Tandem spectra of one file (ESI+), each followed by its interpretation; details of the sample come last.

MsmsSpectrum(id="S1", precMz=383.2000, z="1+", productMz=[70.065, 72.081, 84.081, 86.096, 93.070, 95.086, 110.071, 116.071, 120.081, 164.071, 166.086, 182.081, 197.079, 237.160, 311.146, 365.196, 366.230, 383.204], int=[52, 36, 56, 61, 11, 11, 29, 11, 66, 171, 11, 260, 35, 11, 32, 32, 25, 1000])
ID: Low-mass fragments fit 120.081 C8H10N+, 86.096 C5H12N+, 84.081 C5H10N+. tR 2.9 min.

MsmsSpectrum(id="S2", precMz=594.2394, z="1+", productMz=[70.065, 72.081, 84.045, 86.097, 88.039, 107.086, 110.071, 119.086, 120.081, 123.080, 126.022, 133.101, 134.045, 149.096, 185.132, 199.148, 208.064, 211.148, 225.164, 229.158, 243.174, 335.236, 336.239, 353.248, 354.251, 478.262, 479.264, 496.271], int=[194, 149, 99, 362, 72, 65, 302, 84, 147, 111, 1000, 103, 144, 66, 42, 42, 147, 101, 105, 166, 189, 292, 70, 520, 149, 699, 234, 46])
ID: Peaks explained: 478.262 C22H40NO10+, 126.022 C2H8NO3S+. Likely formula C26H43NO10S2 ([M+H]+, ion C26H44NO10S2+). Class: Steroids and steroid derivatives. tR 3.0 min.
Possible structures for C26H43NO10S2 [M+H]+ (probability): CC(CCC(=O)NCCS(=O)(=O)O)C1CCC2C3C(OS(=O)(=O)O)CC4CC(=O)CCC4(C)C3CC(O)C12C (in silico): 8%; CC(CCC(=O)NCCS(=O)(=O)O)C1CCC2C3C(O)C=C4CC(OS(=O)(=O)O)CCC4(C)C3CC(O)C12C: 7%; CC(CCC(=O)NCCS(=O)(=O)O)C1CCC2C3C(O)CC4CC(=O)CCC4(C)C3CC(OS(=O)(=O)O)C12C (in silico): 6%; none of these: 79%

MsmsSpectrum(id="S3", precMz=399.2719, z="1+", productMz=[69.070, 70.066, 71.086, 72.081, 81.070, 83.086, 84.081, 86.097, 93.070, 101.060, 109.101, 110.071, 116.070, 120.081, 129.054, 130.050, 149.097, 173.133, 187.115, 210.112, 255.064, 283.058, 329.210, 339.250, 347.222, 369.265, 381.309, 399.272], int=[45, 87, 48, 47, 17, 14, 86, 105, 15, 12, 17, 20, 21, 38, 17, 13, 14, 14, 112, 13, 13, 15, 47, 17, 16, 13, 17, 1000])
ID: Losses from the precursor: C2H4O2 to 339.250. Low-mass fragments fit 86.097 C5H12N+, 84.081 C5H10N+, 70.066 C4H8N+. tR 2.9 min.

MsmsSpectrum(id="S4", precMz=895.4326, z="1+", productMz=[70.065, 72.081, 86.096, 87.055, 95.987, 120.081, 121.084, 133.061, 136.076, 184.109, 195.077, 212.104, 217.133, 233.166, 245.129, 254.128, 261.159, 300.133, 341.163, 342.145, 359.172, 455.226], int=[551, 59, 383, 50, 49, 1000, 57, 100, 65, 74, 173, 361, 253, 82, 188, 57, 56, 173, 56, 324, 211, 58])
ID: Assigned ions: 245.129 C14H17N2O2+, 217.133 C13H17N2O+, 212.104 C9H14N3O3+, 120.081 C8H10N+, 86.096 C5H12N+, 70.065 C4H8N+. Best ion formula, uncertain: C42H59N10O12+. tR 3.0 min.

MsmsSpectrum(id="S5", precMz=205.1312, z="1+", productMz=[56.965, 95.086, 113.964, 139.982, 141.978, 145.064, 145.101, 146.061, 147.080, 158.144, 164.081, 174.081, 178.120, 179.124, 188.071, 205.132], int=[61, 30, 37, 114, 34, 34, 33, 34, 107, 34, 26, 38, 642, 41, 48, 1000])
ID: Losses from the precursor: HCN to 178.120. Ion formula C10H18N2NaO+; adduct and structure open. A better scan would help confirm this. tR 2.9 min.

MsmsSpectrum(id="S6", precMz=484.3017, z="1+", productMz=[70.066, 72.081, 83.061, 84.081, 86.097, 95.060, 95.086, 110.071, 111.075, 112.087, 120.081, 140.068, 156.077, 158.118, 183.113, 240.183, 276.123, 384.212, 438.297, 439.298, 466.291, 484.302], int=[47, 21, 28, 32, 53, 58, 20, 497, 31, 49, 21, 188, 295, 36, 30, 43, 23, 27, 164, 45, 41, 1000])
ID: Losses from the precursor: CH2O2 to 438.297. Likely formula C24H41N3O7 ([M+H]+, ion C24H42N3O7+). Class: Carboxylic acids and derivatives. A better scan would help confirm this. tR 2.9 min.

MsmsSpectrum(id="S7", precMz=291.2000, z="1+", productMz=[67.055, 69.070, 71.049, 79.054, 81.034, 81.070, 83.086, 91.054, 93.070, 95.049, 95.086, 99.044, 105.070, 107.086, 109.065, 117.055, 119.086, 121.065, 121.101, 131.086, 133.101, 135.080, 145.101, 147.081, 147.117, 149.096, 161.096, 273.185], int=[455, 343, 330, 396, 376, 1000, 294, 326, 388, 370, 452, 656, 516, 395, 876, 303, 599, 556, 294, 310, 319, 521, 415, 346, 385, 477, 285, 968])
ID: Low-mass fragments fit 81.070 C6H9+, 79.054 C6H7+, 67.055 C5H7+. tR 3.0 min.

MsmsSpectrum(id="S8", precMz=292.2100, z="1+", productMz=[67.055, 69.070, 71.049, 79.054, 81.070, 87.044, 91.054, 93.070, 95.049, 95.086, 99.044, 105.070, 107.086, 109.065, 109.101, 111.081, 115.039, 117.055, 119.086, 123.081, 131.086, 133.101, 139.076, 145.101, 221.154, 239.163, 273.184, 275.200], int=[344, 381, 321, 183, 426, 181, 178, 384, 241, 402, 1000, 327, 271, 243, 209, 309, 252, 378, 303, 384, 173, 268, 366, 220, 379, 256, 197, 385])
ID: Tentatively the lipid FA 14:1;O3 (C14H26O5, [M+NH4]+). A better scan would help confirm this. tR 2.9 min.

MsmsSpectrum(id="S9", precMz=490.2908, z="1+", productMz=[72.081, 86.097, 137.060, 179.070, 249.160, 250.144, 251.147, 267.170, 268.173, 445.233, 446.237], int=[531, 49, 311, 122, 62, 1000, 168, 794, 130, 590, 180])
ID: Losses from the precursor: C2H7N to 445.233. Peaks explained: 445.233 C24H33N2O6+, 267.170 C14H23N2O3+, 250.144 C14H20NO3+, 179.070 C10H11O3+, 137.060 C8H9O2+, 72.081 C4H10N+. Best ion formula, uncertain: C26H40N3O6+. tR 2.9 min.

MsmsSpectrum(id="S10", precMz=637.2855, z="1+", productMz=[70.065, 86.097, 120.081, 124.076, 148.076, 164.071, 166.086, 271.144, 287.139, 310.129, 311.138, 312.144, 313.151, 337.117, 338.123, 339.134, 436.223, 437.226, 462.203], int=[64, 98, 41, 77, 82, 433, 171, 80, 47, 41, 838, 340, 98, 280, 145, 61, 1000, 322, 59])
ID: Likely formula C33H40N4O9 ([M+H]+, ion C33H41N4O9+). tR 3.0 min.

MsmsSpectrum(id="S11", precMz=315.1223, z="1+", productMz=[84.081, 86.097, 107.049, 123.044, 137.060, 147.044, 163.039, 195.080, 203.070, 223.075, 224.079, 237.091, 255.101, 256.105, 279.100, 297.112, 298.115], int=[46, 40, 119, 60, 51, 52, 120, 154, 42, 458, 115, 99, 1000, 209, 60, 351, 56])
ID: Losses from the precursor: H2O to 297.112, C2H4O2 to 255.101. Peaks explained: 297.112 C18H17O4+, 255.101 C16H15O3+, 223.075 C15H11O2+, 195.080 C14H11O+, 163.039 C9H7O3+, 107.049 C7H7O+. Likely formula C18H18O5 ([M+H]+, ion C18H19O5+). tR 3.0 min.

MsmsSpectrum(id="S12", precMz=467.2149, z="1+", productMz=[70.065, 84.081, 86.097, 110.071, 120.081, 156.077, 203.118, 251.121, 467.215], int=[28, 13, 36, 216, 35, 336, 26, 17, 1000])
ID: Ion formula C24H32N2NaO6+; adduct and structure open. Another ion of the same compound would help confirm this. tR 2.9 min.

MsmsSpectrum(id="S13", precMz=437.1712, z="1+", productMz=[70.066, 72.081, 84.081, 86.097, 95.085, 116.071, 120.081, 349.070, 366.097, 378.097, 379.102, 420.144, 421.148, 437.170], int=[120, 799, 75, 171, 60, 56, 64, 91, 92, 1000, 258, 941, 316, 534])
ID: Losses from the precursor: NH3 to 420.144, C3H9N to 378.097. Fragment formulas: 420.144 C24H22NO6+, 378.097 C21H16NO6+, 366.097 C20H16NO6+, 86.097 C5H12N+, 72.081 C4H10N+, 70.066 C4H8N+. Best ion formula, uncertain: C24H25N2O6+. tR 2.9 min.

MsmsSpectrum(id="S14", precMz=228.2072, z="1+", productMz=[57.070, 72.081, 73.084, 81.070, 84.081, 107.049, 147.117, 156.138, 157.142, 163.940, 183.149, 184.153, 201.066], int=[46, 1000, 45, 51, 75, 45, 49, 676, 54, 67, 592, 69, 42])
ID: Losses from the precursor: C2H7N to 183.149. Fragment formulas: 183.149 C10H19N2O+, 156.138 C9H18NO+, 84.081 C5H10N+, 72.081 C4H10N+. Best ion formula, uncertain: C12H26N3O+. tR 2.9 min.

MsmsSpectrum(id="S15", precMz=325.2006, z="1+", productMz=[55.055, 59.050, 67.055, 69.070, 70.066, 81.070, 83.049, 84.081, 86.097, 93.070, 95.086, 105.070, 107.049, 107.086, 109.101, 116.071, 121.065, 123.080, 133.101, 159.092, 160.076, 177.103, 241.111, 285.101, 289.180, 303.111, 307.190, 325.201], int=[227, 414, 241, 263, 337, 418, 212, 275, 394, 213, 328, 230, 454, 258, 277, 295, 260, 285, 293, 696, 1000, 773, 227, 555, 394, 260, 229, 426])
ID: Losses from the precursor: H2O to 307.190, 2 H2O to 289.180. Low-mass fragments fit 159.092 C10H11N2+, 81.070 C6H9+, 59.050 C3H7O+. tR 2.9 min.

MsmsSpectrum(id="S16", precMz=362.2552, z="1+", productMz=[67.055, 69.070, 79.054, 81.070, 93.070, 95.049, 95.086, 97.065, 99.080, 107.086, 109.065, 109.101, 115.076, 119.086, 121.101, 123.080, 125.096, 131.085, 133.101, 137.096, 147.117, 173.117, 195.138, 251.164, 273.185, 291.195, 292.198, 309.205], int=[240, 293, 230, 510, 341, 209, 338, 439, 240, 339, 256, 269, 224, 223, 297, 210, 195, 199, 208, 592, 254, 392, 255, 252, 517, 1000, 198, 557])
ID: Assigned ions: 309.205 C18H29O4+, 291.195 C18H27O3+, 273.185 C18H25O2+, 137.096 C9H13O+. [M+NH4]+ of C18H32O6; a weak lead is delta14-9-PhytoF, CCC(O)C=CC(O)C1CC(O)C(CCCCCCCC(=O)O)O1 or something close to it. tR 2.9 min.
Possible structures for C18H32O6 [M+NH4]+ (probability): delta14-10-PhytoF, CCC(O)C=CC1OC(C(O)CCCCCCCC(=O)O)CC1O: 13%; delta14-9-PhytoF, CCC(O)C=CC(O)C1CC(O)C(CCCCCCCC(=O)O)O1: 9%; delta10-13-PhytoF, CCC1OC(C(O)C=CC(O)CCCCCCCC(=O)O)CC1O: 4%; FA 18:2+4O, CCC(O)C1CC(O)C(C=CC(O)CCCCCCCC(=O)O)O1: 4%; none of these: 70%

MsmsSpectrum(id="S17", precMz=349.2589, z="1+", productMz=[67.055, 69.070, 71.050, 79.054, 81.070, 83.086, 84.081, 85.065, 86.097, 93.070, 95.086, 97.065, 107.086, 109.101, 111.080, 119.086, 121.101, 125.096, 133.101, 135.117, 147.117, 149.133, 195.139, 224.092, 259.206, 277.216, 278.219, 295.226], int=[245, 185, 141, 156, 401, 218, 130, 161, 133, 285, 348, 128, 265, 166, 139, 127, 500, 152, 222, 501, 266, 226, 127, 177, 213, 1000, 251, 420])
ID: Losses from the precursor: 3 H2O to 295.226. Low-mass fragments fit 135.117 C10H15+, 121.101 C9H13+, 81.070 C6H9+. tR 3.0 min.

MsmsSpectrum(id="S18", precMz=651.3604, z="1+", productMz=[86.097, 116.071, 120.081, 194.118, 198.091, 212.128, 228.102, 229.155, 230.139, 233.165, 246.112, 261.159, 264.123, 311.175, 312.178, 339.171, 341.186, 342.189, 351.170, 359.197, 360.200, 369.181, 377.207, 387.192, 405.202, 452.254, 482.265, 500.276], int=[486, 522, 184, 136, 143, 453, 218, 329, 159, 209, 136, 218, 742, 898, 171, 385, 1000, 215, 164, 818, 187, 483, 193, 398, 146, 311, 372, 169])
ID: Assigned ions: 359.197 C20H27N2O4+, 341.186 C20H25N2O3+, 311.175 C19H23N2O2+, 264.123 C14H18NO4+. Best ion formula, uncertain: C32H51N4O10+. tR 2.9 min.

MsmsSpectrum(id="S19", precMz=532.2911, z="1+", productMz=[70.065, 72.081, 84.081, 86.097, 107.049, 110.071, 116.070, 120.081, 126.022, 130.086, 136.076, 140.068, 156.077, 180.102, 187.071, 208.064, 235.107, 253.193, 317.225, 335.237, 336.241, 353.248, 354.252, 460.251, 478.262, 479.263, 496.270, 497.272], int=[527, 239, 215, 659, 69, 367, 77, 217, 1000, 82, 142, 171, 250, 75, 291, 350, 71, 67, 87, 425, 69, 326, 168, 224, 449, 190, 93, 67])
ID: Losses from the precursor: 3 H2O to 478.262. Peaks explained: 478.262 C26H40NO5S+, 126.022 C2H8NO3S+, 86.097 C5H12N+, 70.065 C4H8N+. Likely formula C26H45NO8S ([M+H]+, ion C26H46NO8S+). Class: Steroids and steroid derivatives. tR 2.9 min.
Possible structures for C26H45NO8S [M+H]+ (probability): CC(CCC(=O)NCCS(=O)(=O)O)C1CCC2C3C(O)CC4C(O)C(O)CCC4(C)C3CC(O)C12C: 6%; CC(CCC(=O)NCCS(=O)(=O)O)C1C(O)CC2C3C(O)C(O)C4CC(O)CCC4(C)C3CCC21C (in silico): 5%; CC(CCC(=O)NCCS(=O)(=O)O)C1CCC2(O)C3C(O)CC4CC(O)CC(O)C4(C)C3CCC12C: 3%; none of these: 86%

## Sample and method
Organism or sample type: Mus musculus
Acquired on: Q Exactive
Preparation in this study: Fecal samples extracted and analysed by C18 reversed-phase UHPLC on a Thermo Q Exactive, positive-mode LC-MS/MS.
Sample: medium: regular chow diet; method: C18 RP UHPLC, Q Exactive, positive mode; material: feces; time: day 2 of sleep disruption; latitude and longitude as deposited: 42.06 N, 87.67 W; strain: C57BL/6N; treatment: control (no sleep disruption)
Project: ONR MouseStudy
MassIVE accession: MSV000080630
